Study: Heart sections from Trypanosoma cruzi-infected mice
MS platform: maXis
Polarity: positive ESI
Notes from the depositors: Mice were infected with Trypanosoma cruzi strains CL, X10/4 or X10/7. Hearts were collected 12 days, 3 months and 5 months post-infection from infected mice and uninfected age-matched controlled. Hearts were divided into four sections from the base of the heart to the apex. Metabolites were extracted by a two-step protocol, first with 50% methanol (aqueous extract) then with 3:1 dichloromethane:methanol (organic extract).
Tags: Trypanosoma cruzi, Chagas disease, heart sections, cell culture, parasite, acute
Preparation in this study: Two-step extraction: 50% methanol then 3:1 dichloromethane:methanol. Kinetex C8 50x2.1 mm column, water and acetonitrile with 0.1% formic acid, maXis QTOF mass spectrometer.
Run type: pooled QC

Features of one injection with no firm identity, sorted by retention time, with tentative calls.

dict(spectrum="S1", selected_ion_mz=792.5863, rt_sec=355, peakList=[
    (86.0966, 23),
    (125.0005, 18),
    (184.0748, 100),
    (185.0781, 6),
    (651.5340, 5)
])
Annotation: Likely the lipid PC O-38:6 (C46H82NO7P, [M+H]+).
Peak formulas, by exact mass: 86.0966: C5H12N+

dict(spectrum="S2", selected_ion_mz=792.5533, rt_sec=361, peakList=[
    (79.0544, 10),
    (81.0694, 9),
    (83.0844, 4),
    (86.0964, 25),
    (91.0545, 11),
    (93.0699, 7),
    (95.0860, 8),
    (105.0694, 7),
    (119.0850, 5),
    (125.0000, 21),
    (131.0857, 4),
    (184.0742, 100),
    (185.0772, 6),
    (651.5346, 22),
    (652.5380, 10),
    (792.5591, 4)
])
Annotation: Best ion formula, uncertain: C45H79NO8P+. A better scan would help confirm this.
Peak formulas, by exact mass: 79.0544: C6H7+; 81.0694: C6H9+; 83.0844: C6H11+; 86.0964: C5H12N+; 91.0545: C7H7+; 93.0699: C7H9+; 95.0860: C7H11+; 105.0694: C8H9+; 119.0850: C9H11+; 131.0857: C10H11+; 792.5591: precursor

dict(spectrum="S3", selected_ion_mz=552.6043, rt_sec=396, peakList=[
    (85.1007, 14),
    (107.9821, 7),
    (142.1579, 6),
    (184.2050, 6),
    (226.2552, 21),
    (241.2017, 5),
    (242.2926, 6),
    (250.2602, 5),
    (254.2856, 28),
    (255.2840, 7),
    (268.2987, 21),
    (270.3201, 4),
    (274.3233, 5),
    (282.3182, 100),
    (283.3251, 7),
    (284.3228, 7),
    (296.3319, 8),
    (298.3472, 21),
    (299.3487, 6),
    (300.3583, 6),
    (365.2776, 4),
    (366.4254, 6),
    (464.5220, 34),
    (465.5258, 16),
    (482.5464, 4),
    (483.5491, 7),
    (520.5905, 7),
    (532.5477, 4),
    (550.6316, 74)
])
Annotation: Best ion formula, uncertain: C37H78NO+. A better scan would help confirm this.
Peak formulas, by exact mass: 85.1007: C6H13+; 142.1579: C9H20N+; 184.2050: C12H26N+; 226.2552: C15H32N+; 254.2856: C17H36N+; 268.2987: C18H38N+; 282.3182: C19H40N+; 296.3319: C20H42N+; 298.3472: C20H44N+; 464.5220: C32H66N+ (C5H12O lost)

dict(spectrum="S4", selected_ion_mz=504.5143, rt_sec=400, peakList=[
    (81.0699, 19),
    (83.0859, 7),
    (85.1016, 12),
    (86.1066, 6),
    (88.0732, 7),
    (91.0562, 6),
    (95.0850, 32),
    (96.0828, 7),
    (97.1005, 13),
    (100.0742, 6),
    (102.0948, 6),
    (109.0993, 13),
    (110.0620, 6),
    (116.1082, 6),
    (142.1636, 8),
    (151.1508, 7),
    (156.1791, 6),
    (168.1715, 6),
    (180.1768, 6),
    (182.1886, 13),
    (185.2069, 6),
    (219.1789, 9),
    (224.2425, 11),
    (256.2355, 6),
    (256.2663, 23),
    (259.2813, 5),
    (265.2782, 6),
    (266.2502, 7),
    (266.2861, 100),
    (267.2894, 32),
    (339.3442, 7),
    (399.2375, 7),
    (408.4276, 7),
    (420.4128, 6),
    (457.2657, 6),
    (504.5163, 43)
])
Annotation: [M+H]+ of C34H65NO; a weak lead is N-[(9Z,12Z)-octadeca-9,12-dienyl]hexadecanamide, CCCCCC=CCC=CCCCCCCCCNC(=O)CCCCCCCCCCCCCCC or something close to it.
Possible structures for C34H65NO [M+H]+ (probability): N-[(9Z,12Z)-octadeca-9,12-dienyl]hexadecanamide, CCCCCC=CCC=CCCCCCCCCNC(=O)CCCCCCCCCCCCCCC (58%); other (42%)
Peak formulas, by exact mass: 81.0699: C6H9+; 83.0859: C6H11+; 85.1016: C6H13+; 91.0562: C7H7+; 95.0850: C7H11+; 96.0828: C6H10N+; 97.1005: C7H13+; 100.0742: C5H10NO+; 110.0620: C6H8NO+; 116.1082: C6H14NO+; 180.1768: C12H22N+; 182.1886: C12H24N+; 256.2663: C16H34NO+; 266.2502: C17H32NO+; 266.2861: C18H36N+; 504.5163: precursor

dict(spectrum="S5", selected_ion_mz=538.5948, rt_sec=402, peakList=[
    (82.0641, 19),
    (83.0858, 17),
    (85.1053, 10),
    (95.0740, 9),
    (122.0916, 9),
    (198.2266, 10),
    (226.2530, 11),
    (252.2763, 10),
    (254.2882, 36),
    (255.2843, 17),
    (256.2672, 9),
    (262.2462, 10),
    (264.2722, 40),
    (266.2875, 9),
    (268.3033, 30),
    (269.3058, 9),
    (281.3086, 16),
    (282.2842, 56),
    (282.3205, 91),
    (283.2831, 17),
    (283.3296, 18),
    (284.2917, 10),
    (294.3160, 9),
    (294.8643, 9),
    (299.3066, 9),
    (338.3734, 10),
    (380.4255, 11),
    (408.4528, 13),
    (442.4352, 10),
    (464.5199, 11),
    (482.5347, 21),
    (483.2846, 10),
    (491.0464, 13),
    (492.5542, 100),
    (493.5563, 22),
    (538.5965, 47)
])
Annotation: Mass differences fit C2H6O to 492.5542, C4H8 to 482.5347. By mass alone: 83.0858 C6H11+.

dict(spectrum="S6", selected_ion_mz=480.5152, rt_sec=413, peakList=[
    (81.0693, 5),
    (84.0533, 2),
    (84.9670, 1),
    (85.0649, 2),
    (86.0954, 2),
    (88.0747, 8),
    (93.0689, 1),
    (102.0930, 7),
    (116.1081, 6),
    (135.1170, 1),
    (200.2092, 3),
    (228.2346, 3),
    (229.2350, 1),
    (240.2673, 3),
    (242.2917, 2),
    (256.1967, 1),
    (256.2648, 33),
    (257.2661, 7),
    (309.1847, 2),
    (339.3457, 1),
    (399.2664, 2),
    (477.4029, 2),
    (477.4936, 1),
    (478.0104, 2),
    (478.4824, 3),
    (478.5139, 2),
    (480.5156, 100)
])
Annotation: Likely formula C32H65NO ([M+H]+, ion C32H66NO+). Likely class: Fatty Acyls.
Possible structures for C32H65NO [M+H]+ (probability): N-hexadecylhexadecanamide, CCCCCCCCCCCCCCCCNC(=O)CCCCCCCCCCCCCCC (38%); N-octadecyltetradecanamide, CCCCCCCCCCCCCCCCCCNC(=O)CCCCCCCCCCCCC (8%); other (54%)
Peak formulas, by exact mass: 81.0693: C6H9+; 85.0649: C5H9O+; 86.0954: C5H12N+; 88.0747: C4H10NO+; 93.0689: C7H9+; 102.0930: C5H12NO+; 116.1081: C6H14NO+; 135.1170: C10H15+; 228.2346: C14H30NO+; 240.2673: C16H34N+; 256.2648: C16H34NO+

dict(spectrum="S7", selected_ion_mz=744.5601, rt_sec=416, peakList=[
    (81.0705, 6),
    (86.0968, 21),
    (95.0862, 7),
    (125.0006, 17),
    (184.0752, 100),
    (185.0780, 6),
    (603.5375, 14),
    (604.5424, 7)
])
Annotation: Mass differences fit C2H8NO4P to 603.5375. By mass alone: 86.0968 C5H12N+.

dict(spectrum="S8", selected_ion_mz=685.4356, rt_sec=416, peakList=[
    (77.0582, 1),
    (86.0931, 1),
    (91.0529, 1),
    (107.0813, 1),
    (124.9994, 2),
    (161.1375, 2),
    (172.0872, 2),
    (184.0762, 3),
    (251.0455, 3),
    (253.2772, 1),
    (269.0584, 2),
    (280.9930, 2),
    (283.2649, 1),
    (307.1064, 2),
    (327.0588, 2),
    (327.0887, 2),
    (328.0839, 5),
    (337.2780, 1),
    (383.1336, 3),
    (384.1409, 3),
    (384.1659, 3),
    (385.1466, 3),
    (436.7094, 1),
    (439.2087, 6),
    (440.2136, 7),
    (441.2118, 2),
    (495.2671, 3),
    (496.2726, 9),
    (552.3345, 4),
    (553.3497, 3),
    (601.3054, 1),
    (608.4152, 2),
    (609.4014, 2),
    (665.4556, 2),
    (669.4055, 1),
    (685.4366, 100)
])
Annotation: Likely Tris(2,4-di-tert-butylphenyl)phosphate, CC(C)(C)c1ccc(OP(=O)(Oc2ccc(C(C)(C)C)cc2C(C)(C)C)Oc2ccc(C(C)(C)C)cc2C(C)(C)C)c(C(C)(C)C)c1 (C42H63O4P, [M+Na]+). Likely class: Organic phosphoric acids and derivatives. This ion alone may not settle the call.
Peak formulas, by exact mass: 439.2087: C26H32O4P+; 669.4055: C41H59NaO4P+ (CH4 lost); 685.4366: precursor

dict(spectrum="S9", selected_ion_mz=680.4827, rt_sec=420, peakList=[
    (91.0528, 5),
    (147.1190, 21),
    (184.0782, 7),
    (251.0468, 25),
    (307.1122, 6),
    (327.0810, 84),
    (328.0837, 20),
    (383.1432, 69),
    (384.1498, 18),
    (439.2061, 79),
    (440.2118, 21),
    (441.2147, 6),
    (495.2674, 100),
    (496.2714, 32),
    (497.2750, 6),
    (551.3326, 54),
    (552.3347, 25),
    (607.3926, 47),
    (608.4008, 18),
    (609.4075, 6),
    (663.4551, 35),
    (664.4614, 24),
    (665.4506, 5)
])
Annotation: Likely Tris(2,4-di-tert-butylphenyl)phosphate, CC(C)(C)c1ccc(OP(=O)(Oc2ccc(C(C)(C)C)cc2C(C)(C)C)Oc2ccc(C(C)(C)C)cc2C(C)(C)C)c(C(C)(C)C)c1 (C42H63O4P, [M+NH4]+).
Possible structures for C42H63O4P [M+NH4]+ (probability): Tris(2,4-di-tert-butylphenyl)phosphate, CC(C)(C)c1ccc(OP(=O)(Oc2ccc(C(C)(C)C)cc2C(C)(C)C)Oc2ccc(C(C)(C)C)cc2C(C)(C)C)c(C(C)(C)C)c1 (71%); other (29%)
Peak formulas, by exact mass: 91.0528: C7H7+; 147.1190: C11H15+; 383.1432: C22H24O4P+; 439.2061: C26H32O4P+; 495.2674: C30H40O4P+; 551.3326: C34H48O4P+; 607.3926: C38H56O4P+ (C4H11N lost); 609.4075: C38H58O4P+ (C4H9N lost); 663.4551: C42H64O4P+ (NH3 lost)

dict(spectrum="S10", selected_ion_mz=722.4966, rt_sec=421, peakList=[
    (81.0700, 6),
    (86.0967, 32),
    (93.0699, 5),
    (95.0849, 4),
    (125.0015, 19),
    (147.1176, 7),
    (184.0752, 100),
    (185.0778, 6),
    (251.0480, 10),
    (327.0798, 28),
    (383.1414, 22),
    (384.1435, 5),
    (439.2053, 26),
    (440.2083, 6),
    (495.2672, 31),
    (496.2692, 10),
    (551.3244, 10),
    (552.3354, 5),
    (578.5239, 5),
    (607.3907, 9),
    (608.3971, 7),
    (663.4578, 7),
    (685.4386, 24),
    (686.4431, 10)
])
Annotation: Likely the lipid PC 29:1;O2 (C37H72NO10P, [M+H]+).
Peak formulas, by exact mass: 81.0700: C6H9+; 86.0967: C5H12N+; 93.0699: C7H9+; 95.0849: C7H11+; 147.1176: C11H15+; 439.2053: C19H36O9P+; 495.2672: C23H44O9P+; 552.3354: C26H51NO9P+; 608.3971: C30H59NO9P+; 663.4578: C35H68O9P+ (C2H5NO lost)

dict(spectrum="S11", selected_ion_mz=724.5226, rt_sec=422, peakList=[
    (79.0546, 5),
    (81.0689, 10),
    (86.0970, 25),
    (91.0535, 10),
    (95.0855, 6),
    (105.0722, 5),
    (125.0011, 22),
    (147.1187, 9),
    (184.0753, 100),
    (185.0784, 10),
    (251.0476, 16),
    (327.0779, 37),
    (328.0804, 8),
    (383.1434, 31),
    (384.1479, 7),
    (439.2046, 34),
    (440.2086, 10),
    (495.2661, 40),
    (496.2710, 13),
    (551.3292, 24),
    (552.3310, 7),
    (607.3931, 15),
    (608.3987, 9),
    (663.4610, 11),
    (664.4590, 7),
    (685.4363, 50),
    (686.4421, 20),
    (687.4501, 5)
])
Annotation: Best ion formula, uncertain: C41H75NO7P+.

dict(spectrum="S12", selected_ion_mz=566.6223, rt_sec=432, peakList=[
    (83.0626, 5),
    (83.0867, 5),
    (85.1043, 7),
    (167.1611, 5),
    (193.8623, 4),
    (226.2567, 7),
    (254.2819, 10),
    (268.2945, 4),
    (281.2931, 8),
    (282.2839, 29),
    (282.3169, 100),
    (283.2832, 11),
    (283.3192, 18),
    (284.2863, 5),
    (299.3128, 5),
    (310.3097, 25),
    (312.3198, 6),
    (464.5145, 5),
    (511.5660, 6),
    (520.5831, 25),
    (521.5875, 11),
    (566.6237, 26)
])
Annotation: Best ion formula, uncertain: C38H80NO+.
Peak formulas, by exact mass: 83.0867: C6H11+; 254.2819: C17H36N+; 282.3169: C19H40N+; 464.5145: C32H66N+; 520.5831: C36H74N+ (C2H6O lost); 566.6237: precursor

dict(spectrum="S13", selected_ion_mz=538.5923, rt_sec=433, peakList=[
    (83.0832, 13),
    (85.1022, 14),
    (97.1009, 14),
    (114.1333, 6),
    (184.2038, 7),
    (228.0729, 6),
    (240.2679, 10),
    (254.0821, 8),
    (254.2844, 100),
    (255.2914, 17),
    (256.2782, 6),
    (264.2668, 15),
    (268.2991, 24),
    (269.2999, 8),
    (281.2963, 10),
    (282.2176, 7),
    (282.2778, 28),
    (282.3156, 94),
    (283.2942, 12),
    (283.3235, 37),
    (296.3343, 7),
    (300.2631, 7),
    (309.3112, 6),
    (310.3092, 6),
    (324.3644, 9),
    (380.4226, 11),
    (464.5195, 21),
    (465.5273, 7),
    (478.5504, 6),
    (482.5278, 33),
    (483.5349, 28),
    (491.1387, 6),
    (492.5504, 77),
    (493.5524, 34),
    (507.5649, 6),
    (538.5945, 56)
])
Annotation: Best ion formula, uncertain: C36H76NO+. A better scan would help confirm this.
Peak formulas, by exact mass: 85.1022: C6H13+; 97.1009: C7H13+; 240.2679: C16H34N+; 254.2844: C17H36N+; 268.2991: C18H38N+; 282.3156: C19H40N+; 296.3343: C20H42N+; 324.3644: C22H46N+; 380.4226: C26H54N+; 464.5195: C32H66N+ (C4H10O lost); 482.5278: C32H68NO+ (C4H8 lost); 492.5504: C34H70N+ (C2H6O lost); 538.5945: precursor

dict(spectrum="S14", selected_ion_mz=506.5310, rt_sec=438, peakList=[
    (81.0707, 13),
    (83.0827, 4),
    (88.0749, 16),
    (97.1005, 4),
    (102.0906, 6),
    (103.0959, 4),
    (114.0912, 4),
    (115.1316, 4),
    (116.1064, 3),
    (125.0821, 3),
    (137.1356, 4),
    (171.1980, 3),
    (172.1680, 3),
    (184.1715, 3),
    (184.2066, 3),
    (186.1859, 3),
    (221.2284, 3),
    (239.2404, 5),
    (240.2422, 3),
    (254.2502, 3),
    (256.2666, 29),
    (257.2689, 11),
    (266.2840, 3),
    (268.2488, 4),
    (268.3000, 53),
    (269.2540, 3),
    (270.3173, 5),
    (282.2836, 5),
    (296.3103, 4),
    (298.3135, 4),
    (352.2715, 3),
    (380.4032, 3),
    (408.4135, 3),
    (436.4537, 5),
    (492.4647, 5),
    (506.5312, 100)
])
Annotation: Likely formula C34H67NO ([M+H]+, ion C34H68NO+).
Possible structures for C34H67NO [M+H]+ (probability): N-[(Z)-octadec-9-enyl]hexadecanamide, CCCCCCCCC=CCCCCCCCCNC(=O)CCCCCCCCCCCCCCC (43%); other (57%)
Peak formulas, by exact mass: 81.0707: C6H9+; 88.0749: C4H10NO+; 97.1005: C7H13+; 102.0906: C5H12NO+; 114.0912: C6H12NO+; 116.1064: C6H14NO+; 172.1680: C10H22NO+; 184.1715: C11H22NO+; 184.2066: C12H26N+; 186.1859: C11H24NO+; 221.2284: C16H29+; 254.2502: C16H32NO+; 256.2666: C16H34NO+; 266.2840: C18H36N+; 268.3000: C18H38N+; 270.3173: C18H40N+; 298.3135: C19H40NO+; 436.4537: C29H58NO+ (C5H10 lost); 506.5312: precursor

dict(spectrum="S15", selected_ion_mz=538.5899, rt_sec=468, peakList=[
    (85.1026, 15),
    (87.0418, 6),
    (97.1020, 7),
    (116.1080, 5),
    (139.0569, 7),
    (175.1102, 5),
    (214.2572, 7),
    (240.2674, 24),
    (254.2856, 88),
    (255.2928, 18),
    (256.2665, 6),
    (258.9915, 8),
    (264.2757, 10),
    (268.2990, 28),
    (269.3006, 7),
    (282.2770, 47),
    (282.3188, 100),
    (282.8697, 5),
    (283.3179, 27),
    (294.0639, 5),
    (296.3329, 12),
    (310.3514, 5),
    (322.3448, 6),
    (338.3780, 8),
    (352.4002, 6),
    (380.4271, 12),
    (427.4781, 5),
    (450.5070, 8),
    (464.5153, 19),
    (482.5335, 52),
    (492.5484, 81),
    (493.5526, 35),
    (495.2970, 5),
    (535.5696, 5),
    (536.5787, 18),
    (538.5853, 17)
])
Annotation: Mass differences fit C2H6O to 492.5484. Tentative formulas, best first: C36H76NO+ 0.59. If right, neutral C36H75NO, [M+H]+. Assuming C36H76NO+: fragment formulas: 492.5484 C34H70N+, 482.5335 C32H68NO+, 464.5153 C32H66N+, 450.5070 C31H64N+, 380.4271 C26H54N+, 338.3780 C23H48N+, 296.3329 C20H42N+, 282.3188 C19H40N+, 268.2990 C18H38N+, 256.2665 C16H34NO+, 254.2856 C17H36N+, 240.2674 C16H34N+, 116.1080 C6H14NO+, 97.1020 C7H13+, 85.1026 C6H13+.

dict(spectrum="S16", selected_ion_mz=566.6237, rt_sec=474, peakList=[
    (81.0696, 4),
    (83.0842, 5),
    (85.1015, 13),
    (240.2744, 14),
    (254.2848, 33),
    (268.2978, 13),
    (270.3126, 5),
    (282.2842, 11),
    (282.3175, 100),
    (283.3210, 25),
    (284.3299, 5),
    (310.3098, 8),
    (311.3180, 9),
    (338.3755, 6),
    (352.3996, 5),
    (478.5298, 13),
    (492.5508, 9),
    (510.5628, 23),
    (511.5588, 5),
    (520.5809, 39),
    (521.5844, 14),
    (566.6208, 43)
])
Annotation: Best ion formula, uncertain: C38H80NO+.
Peak formulas, by exact mass: 81.0696: C6H9+; 83.0842: C6H11+; 85.1015: C6H13+; 254.2848: C17H36N+; 268.2978: C18H38N+; 282.3175: C19H40N+; 284.3299: C19H42N+; 338.3755: C23H48N+; 492.5508: C34H70N+ (C4H10O lost); 510.5628: C34H72NO+ (C4H8 lost); 520.5809: C36H74N+ (C2H6O lost); 566.6208: precursor
